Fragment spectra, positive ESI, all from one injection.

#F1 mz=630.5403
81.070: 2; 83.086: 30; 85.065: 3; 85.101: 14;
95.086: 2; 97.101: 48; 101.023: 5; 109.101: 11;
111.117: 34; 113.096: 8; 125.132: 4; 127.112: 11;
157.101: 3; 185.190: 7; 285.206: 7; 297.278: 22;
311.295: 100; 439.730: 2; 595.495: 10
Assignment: By mass alone: 127.112 C8H15O+, 113.096 C7H13O+, 111.117 C8H15+, 109.101 C8H13+, 97.101 C7H13+, 85.101 C6H13+, 83.086 C6H11+. Candidate ion formulas, none certain: C35H72N3O6+ 0.09. Elutes at 656 s.

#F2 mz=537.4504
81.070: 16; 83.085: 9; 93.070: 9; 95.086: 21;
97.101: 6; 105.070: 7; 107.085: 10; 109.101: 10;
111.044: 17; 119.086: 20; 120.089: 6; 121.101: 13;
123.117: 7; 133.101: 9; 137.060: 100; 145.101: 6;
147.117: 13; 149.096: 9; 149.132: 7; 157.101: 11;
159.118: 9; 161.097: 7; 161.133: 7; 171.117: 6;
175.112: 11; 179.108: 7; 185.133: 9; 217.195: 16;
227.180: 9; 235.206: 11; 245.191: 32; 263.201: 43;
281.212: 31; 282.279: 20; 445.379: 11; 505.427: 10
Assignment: Ion formula probably C33H61O5+. Elutes at 657 s.
Peak formulas, by exact mass: 505.427: C32H57O4+ | 281.212: C17H29O3+ | 263.201: C17H27O2+ | 245.191: C17H25O+ | 235.206: C16H27O+ | 227.180: C17H23+ | 217.195: C16H25+ | 185.133: C14H17+ | 179.108: C11H15O2+ | 175.112: C12H15O+ | 171.117: C13H15+ | 161.133: C12H17+ | 161.097: C11H13O+ | 159.118: C12H15+ | 157.101: C12H13+ | 149.132: C11H17+ | 149.096: C10H13O+ | 147.117: C11H15+ | 145.101: C11H13+ | 137.060: C8H9O2+ | 133.101: C10H13+ | 123.117: C9H15+ | 121.101: C9H13+ | 119.086: C9H11+ | 111.044: C6H7O2+ | 109.101: C8H13+ | 107.085: C8H11+ | 105.070: C8H9+ | 97.101: C7H13+ | 95.086: C7H11+ | 93.070: C7H9+ | 83.085: C6H11+ | 81.070: C6H9+

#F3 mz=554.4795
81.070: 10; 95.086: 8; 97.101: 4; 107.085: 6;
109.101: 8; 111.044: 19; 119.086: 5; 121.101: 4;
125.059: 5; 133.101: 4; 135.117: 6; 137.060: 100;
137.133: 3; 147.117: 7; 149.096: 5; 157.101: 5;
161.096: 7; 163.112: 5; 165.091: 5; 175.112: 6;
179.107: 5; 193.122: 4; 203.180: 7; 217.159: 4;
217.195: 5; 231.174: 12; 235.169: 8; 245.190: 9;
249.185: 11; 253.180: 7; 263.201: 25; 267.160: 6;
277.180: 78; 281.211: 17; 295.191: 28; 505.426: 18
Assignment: Ion formula probably C33H64NO5+. A better scan would help confirm this. Elutes at 658 s.
Peak formulas, by exact mass: 505.426: C32H57O4+ | 295.191: C17H27O4+ | 281.211: C17H29O3+ | 277.180: C17H25O3+ | 267.160: C15H23O4+ | 263.201: C17H27O2+ | 253.180: C15H25O3+ | 249.185: C16H25O2+ | 245.190: C17H25O+ | 235.169: C15H23O2+ | 231.174: C16H23O+ | 217.195: C16H25+ | 217.159: C15H21O+ | 203.180: C15H23+ | 179.107: C11H15O2+ | 175.112: C12H15O+ | 165.091: C10H13O2+ | 163.112: C11H15O+ | 161.096: C11H13O+ | 157.101: C12H13+ | 149.096: C10H13O+ | 147.117: C11H15+ | 137.060: C8H9O2+ | 135.117: C10H15+ | 133.101: C10H13+ | 125.059: C7H9O2+ | 121.101: C9H13+ | 119.086: C9H11+ | 111.044: C6H7O2+ | 109.101: C8H13+ | 107.085: C8H11+ | 95.086: C7H11+ | 81.070: C6H9+

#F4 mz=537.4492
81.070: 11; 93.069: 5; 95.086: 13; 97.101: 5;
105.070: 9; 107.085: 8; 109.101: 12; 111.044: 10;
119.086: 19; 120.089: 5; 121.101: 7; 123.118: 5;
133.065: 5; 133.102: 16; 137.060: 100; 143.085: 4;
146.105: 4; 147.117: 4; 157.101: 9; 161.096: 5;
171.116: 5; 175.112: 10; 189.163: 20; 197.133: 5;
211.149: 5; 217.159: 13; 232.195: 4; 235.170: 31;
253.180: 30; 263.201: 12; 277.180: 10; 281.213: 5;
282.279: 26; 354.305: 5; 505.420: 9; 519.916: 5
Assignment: By mass alone: 157.101 C12H13+, 133.102 C10H13+, 123.118 C9H15+, 121.101 C9H13+, 119.086 C9H11+, 111.044 C6H7O2+, 109.101 C8H13+, 107.085 C8H11+, 105.070 C8H9+, 95.086 C7H11+, 81.070 C6H9+. Candidate ion formulas, none certain: C31H62NaO5+ 0.11. Elutes at 661 s.

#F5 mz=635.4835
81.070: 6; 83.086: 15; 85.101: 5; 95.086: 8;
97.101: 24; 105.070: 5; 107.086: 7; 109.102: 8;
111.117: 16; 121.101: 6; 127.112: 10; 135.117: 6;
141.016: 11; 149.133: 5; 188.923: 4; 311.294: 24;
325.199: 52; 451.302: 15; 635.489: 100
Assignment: By mass alone: 149.133 C11H17+, 135.117 C10H15+, 127.112 C8H15O+, 121.101 C9H13+, 111.117 C8H15+, 109.102 C8H13+, 107.086 C8H11+, 105.070 C8H9+, 97.101 C7H13+, 95.086 C7H11+, 85.101 C6H13+, 83.086 C6H11+, 81.070 C6H9+. Elutes at 663 s.

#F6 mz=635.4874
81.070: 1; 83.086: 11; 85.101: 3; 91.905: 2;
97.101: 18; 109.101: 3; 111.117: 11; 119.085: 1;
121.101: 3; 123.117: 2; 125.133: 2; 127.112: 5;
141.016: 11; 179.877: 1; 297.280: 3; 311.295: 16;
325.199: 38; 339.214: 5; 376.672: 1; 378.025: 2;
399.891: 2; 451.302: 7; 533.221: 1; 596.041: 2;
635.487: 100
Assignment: By mass alone: 127.112 C8H15O+, 121.101 C9H13+, 111.117 C8H15+, 109.101 C8H13+, 97.101 C7H13+, 85.101 C6H13+, 83.086 C6H11+. Elutes at 660 s.

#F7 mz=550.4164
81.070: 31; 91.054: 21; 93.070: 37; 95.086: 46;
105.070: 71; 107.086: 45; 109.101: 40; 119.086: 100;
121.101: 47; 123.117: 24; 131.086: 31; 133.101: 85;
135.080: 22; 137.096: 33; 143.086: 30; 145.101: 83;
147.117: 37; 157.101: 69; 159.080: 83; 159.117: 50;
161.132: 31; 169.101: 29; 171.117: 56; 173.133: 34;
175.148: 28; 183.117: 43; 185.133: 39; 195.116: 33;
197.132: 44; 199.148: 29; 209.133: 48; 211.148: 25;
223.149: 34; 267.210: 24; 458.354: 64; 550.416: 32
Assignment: By mass alone: 173.133 C13H17+, 171.117 C13H15+, 169.101 C13H13+, 161.132 C12H17+, 159.117 C12H15+, 157.101 C12H13+, 147.117 C11H15+, 145.101 C11H13+, 143.086 C11H11+, 137.096 C9H13O+, 135.080 C9H11O+, 133.101 C10H13+, 131.086 C10H11+, 123.117 C9H15+, 121.101 C9H13+, 119.086 C9H11+, 109.101 C8H13+, 107.086 C8H11+, 105.070 C8H9+, 95.086 C7H11+, 93.070 C7H9+, 91.054 C7H7+, 81.070 C6H9+. Candidate ion formulas, none certain: C38H52N3+ 0.12. Elutes at 656 s.

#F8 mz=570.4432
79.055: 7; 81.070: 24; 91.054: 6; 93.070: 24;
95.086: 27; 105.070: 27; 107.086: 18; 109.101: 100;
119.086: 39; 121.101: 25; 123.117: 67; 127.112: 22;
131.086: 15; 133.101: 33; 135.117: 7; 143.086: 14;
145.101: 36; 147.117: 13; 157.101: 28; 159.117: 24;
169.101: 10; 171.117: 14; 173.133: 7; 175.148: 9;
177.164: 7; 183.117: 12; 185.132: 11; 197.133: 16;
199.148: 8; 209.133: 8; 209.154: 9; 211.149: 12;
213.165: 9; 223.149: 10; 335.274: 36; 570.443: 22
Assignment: By mass alone: 173.133 C13H17+, 171.117 C13H15+, 169.101 C13H13+, 159.117 C12H15+, 157.101 C12H13+, 147.117 C11H15+, 145.101 C11H13+, 143.086 C11H11+, 135.117 C10H15+, 133.101 C10H13+, 131.086 C10H11+, 127.112 C8H15O+, 123.117 C9H15+, 121.101 C9H13+, 119.086 C9H11+, 109.101 C8H13+, 107.086 C8H11+, 105.070 C8H9+, 95.086 C7H11+, 93.070 C7H9+, 91.054 C7H7+, 81.070 C6H9+, 79.055 C6H7+. Candidate ion formulas, none certain: C36H61NO2P+ 0.11. Elutes at 658 s.

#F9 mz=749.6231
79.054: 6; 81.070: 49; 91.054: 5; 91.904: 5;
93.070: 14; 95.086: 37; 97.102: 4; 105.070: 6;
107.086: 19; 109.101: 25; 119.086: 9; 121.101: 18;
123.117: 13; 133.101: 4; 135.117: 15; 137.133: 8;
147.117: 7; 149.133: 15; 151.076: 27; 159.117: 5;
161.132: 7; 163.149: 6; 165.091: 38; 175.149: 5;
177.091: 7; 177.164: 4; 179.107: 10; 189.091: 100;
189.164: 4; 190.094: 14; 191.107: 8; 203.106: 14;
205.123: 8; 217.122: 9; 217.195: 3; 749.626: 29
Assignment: Candidate ion formulas, none certain: C53H81O2+ 0.61. If right, neutral C53H80O2, [M+H]+. If C53H81O2+: fragment formulas: 217.122 C14H17O2+, 205.123 C13H17O2+, 203.106 C13H15O2+, 191.107 C12H15O2+, 189.164 C14H21+, 189.091 C12H13O2+, 179.107 C11H15O2+, 177.091 C11H13O2+, 175.149 C13H19+, 165.091 C10H13O2+, 163.149 C12H19+, 161.132 C12H17+, 159.117 C12H15+, 151.076 C9H11O2+, 149.133 C11H17+, 147.117 C11H15+, 137.133 C10H17+, 135.117 C10H15+, 133.101 C10H13+, 123.117 C9H15+, 121.101 C9H13+, 119.086 C9H11+, 109.101 C8H13+, 107.086 C8H11+, 105.070 C8H9+, 95.086 C7H11+, 93.070 C7H9+, 91.054 C7H7+, 81.070 C6H9+, 79.054 C6H7+. Elutes at 664 s.

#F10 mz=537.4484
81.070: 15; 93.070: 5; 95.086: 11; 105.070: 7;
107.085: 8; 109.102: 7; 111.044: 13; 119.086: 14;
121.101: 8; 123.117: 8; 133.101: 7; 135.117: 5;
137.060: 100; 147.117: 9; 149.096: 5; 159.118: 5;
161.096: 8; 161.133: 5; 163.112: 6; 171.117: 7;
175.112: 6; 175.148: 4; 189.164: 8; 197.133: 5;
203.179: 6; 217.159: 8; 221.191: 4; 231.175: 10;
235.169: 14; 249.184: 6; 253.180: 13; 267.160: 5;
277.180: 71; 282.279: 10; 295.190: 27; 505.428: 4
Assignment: By mass alone: 171.117 C13H15+, 163.112 C11H15O+, 149.096 C10H13O+, 147.117 C11H15+, 135.117 C10H15+, 133.101 C10H13+, 123.117 C9H15+, 121.101 C9H13+, 119.086 C9H11+, 111.044 C6H7O2+, 107.085 C8H11+, 105.070 C8H9+, 95.086 C7H11+, 81.070 C6H9+. Elutes at 660 s.

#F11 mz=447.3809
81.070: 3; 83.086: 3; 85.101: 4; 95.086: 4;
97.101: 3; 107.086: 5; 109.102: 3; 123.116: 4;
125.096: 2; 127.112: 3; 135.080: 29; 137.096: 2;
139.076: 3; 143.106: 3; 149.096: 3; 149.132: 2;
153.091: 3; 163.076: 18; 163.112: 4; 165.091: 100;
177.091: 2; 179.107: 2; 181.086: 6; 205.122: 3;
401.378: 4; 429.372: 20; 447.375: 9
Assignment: By mass alone: 135.080 C9H11O+. Candidate ion formulas, none certain: C27H52NaO3+ 0.27. Elutes at 658 s.

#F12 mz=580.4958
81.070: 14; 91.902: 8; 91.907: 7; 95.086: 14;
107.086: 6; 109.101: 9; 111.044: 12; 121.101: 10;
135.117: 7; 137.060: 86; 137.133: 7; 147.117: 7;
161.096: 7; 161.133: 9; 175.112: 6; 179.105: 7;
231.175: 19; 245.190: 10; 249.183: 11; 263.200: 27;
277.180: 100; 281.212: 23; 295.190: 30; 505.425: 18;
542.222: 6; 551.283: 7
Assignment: Ion formula probably C35H66NO5+. A better scan would help confirm this. Elutes at 659 s.
Peak formulas, by exact mass: 505.425: C32H57O4+ | 295.190: C17H27O4+ | 281.212: C17H29O3+ | 277.180: C17H25O3+ | 263.200: C17H27O2+ | 245.190: C17H25O+ | 231.175: C16H23O+ | 175.112: C12H15O+ | 161.133: C12H17+ | 161.096: C11H13O+ | 147.117: C11H15+ | 137.133: C10H17+ | 137.060: C8H9O2+ | 135.117: C10H15+ | 121.101: C9H13+ | 111.044: C6H7O2+ | 109.101: C8H13+ | 107.086: C8H11+ | 95.086: C7H11+ | 81.070: C6H9+

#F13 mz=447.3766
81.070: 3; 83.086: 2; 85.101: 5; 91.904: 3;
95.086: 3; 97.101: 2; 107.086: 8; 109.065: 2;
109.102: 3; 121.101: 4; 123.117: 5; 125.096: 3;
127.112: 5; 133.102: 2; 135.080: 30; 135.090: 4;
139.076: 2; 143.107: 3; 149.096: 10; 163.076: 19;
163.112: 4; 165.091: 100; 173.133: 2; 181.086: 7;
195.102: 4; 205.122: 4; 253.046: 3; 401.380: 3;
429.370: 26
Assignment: By mass alone: 149.096 C10H13O+, 135.080 C9H11O+, 123.117 C9H15+, 107.086 C8H11+. Elutes at 659 s.

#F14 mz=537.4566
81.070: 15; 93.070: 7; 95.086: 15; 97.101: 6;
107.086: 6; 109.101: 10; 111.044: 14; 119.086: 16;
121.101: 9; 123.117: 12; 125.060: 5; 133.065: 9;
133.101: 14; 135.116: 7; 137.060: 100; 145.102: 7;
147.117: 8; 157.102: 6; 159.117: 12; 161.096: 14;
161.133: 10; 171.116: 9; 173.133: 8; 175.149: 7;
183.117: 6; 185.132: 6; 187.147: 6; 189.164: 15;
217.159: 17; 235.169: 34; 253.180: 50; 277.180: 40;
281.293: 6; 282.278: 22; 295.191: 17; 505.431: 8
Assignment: By mass alone: 173.133 C13H17+, 171.116 C13H15+, 161.133 C12H17+, 159.117 C12H15+, 147.117 C11H15+, 145.102 C11H13+, 135.116 C10H15+, 133.101 C10H13+, 125.060 C7H9O2+, 123.117 C9H15+, 121.101 C9H13+, 119.086 C9H11+, 111.044 C6H7O2+, 109.101 C8H13+, 107.086 C8H11+, 97.101 C7H13+, 95.086 C7H11+, 93.070 C7H9+, 81.070 C6H9+. Elutes at 661 s.

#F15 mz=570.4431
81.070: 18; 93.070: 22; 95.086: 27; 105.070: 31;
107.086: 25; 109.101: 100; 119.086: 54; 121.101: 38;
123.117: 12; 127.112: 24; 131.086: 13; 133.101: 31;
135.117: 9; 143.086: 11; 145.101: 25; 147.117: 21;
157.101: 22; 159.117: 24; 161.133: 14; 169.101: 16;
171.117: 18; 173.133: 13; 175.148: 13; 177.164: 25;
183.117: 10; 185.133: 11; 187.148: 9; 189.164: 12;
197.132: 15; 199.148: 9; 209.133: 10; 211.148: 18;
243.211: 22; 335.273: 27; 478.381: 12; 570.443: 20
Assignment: By mass alone: 173.133 C13H17+, 171.117 C13H15+, 169.101 C13H13+, 161.133 C12H17+, 159.117 C12H15+, 157.101 C12H13+, 147.117 C11H15+, 145.101 C11H13+, 143.086 C11H11+, 135.117 C10H15+, 133.101 C10H13+, 131.086 C10H11+, 127.112 C8H15O+, 123.117 C9H15+, 121.101 C9H13+, 119.086 C9H11+, 109.101 C8H13+, 107.086 C8H11+, 105.070 C8H9+, 95.086 C7H11+, 93.070 C7H9+, 81.070 C6H9+. Candidate ion formulas, none certain: C38H56N3O+ 0.09. Elutes at 664 s.

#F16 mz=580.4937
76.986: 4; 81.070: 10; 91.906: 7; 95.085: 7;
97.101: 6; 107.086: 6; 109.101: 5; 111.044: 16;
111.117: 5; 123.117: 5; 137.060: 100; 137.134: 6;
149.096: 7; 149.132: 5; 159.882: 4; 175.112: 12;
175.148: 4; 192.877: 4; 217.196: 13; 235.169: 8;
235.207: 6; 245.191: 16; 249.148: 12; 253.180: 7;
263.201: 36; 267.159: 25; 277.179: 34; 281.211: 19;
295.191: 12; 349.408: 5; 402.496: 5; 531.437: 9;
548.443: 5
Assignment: Ion formula probably C35H66NO5+. Elutes at 662 s.
Peak formulas, by exact mass: 295.191: C17H27O4+ | 281.211: C17H29O3+ | 277.179: C17H25O3+ | 267.159: C15H23O4+ | 263.201: C17H27O2+ | 253.180: C15H25O3+ | 249.148: C15H21O3+ | 245.191: C17H25O+ | 235.207: C16H27O+ | 235.169: C15H23O2+ | 217.196: C16H25+ | 175.148: C13H19+ | 175.112: C12H15O+ | 149.132: C11H17+ | 149.096: C10H13O+ | 137.060: C8H9O2+ | 123.117: C9H15+ | 111.117: C8H15+ | 111.044: C6H7O2+ | 109.101: C8H13+ | 107.086: C8H11+ | 97.101: C7H13+ | 95.085: C7H11+ | 81.070: C6H9+

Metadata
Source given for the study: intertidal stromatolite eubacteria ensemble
Acquired on: Q Exactive
Preparation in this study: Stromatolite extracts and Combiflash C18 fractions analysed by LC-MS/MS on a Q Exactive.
Setting: intertidal pool
Data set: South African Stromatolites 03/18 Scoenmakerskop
